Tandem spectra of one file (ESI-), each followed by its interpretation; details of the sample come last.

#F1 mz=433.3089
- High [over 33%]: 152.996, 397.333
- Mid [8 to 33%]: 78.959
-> Ion formula probably C24H46ClO4-.
Peak formulas, by exact mass: m/z 397.333 C24H45O4- loss of HCl; m/z 152.996 C4H6ClO4-; m/z 78.959 CClO2-

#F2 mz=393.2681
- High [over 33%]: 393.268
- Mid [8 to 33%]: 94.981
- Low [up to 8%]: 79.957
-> Ion formula probably C20H41O5S-. Class: Organic sulfonic acids and derivatives.
Peak formulas, by exact mass: m/z 393.268 precursor; m/z 94.981 CH3O3S-

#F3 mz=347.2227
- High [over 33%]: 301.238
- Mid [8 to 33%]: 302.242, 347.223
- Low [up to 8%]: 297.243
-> Ion formula probably C21H31O4-. Much of the strong signal is not assigned to this ion.

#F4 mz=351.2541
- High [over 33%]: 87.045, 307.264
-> Ion C21H35O4-, likely [M-H]- of C21H36O4; structure open.
Peak formulas, by exact mass: m/z 307.264 C20H35O2- loss of CO2; m/z 87.045 C4H7O2-

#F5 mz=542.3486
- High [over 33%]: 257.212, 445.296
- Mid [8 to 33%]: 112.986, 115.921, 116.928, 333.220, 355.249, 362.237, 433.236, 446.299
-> Ion C32H48NO6-, likely [M-H]- of C32H49NO6; structure open. This scan alone may not settle the call.
Peak formulas, by exact mass: m/z 445.296 C27H41O5- loss of C5H7NO; m/z 355.249 C20H35O5- loss of C12H13NO; m/z 257.212 C15H29O3-
Structure candidates for C32H49NO6 [M-H]-, most likely first: C=C(C)C1CCC2(C(=O)O)CCC3(C)C(CCC4C5(C)CCC(O)C(C)(C(=O)NCC(=O)O)C5CCC43C)C12 0.15; C=C(C)C1CCC2(C(=O)NCC(=O)O)CCC3(C)C(CCC4C5(C)CCC(O)C(C)(C(=O)O)C5CCC43C)C12 0.03; something else 0.82

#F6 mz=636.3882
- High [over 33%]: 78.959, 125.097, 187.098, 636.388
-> Ion C31H59NO10P-, likely [M-H]- of C31H60NO10P; structure open. This scan alone may not settle the call.
Peak formulas, by exact mass: m/z 636.388 precursor; m/z 187.098 C9H15O4-; m/z 125.097 C8H13O-; m/z 78.959 O3P-

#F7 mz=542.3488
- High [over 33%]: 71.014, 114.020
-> Ion C32H48NO6-, likely [M-H]- of C32H49NO6; structure open. This scan alone may not settle the call.
Peak formulas, by exact mass: m/z 114.020 C4H4NO3-; m/z 71.014 C3H3O2-
Structure candidates for C32H49NO6 [M-H]-, most likely first: C=C(C)C1CCC2(C(=O)O)CCC3(C)C(CCC4C5(C)CCC(O)C(C)(C(=O)NCC(=O)O)C5CCC43C)C12 0.15; C=C(C)C1CCC2(C(=O)NCC(=O)O)CCC3(C)C(CCC4C5(C)CCC(O)C(C)(C(=O)O)C5CCC43C)C12 0.03; something else 0.82

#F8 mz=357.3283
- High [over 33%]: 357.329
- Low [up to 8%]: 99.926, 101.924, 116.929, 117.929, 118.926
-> Ion formula probably C22H43O3-. What was isolated is the M+2 isotope of that ion.

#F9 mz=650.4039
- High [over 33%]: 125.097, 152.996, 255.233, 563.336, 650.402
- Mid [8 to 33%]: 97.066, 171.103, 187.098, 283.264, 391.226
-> Tentatively the lipid PE 27:1;O2 (C32H62NO10P, [M-H]-).
Peak formulas, by exact mass: m/z 650.402 precursor; m/z 563.336 C28H52O9P- loss of C4H9NO; m/z 391.226 C19H36O6P-; m/z 283.264 C18H35O2-; m/z 255.233 C16H31O2-; m/z 187.098 C9H15O4-; m/z 171.103 C9H15O3-; m/z 152.996 C3H6O5P-; m/z 125.097 C8H13O-; m/z 97.066 C6H9O-

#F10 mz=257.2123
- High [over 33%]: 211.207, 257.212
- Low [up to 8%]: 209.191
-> The ion is C15H29O3-.
Peak formulas, by exact mass: m/z 257.212 precursor; m/z 211.207 C14H27O- loss of CH2O2; m/z 209.191 C14H25O- loss of CH4O2

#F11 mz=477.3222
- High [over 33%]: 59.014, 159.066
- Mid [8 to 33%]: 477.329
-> Ion C28H45O6-, likely [M-H]- of C28H46O6; structure open.
Peak formulas, by exact mass: m/z 159.066 C7H11O4-; m/z 59.014 C2H3O2-

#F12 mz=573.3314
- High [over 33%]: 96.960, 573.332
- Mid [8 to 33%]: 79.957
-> Ion C26H53O11S-, likely [M-H]- of C26H54O11S; structure open. Class: Organic sulfuric acids and derivatives.
Peak formulas, by exact mass: m/z 573.332 precursor; m/z 96.960 HO4S-
Structure candidates for C26H54O11S [M-H]-, most likely first: CCCCCCCCCCCCOCCOCCOCCOCCOCCOCCOCCOS(=O)(=O)O 0.46; something else 0.54

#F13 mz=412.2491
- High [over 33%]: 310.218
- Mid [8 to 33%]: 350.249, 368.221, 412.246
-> Ion formula probably C25H34NO4-.
Peak formulas, by exact mass: m/z 412.246 precursor; m/z 350.249 C24H32NO- loss of CH2O3; m/z 310.218 C21H28NO- loss of C4H6O3

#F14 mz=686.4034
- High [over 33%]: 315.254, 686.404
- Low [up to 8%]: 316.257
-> Tentatively the lipid PE 30:4;O2 (C35H62NO10P, [M-H]-). This scan alone may not settle the call.
Peak formulas, by exact mass: m/z 686.404 precursor; m/z 315.254 C18H35O4-

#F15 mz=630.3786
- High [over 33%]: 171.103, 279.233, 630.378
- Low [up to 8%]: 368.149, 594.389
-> Ion formula probably C32H57NO9P-.
Peak formulas, by exact mass: m/z 630.378 precursor; m/z 368.149 C14H27NO8P-; m/z 279.233 C18H31O2-; m/z 171.103 C9H15O3-
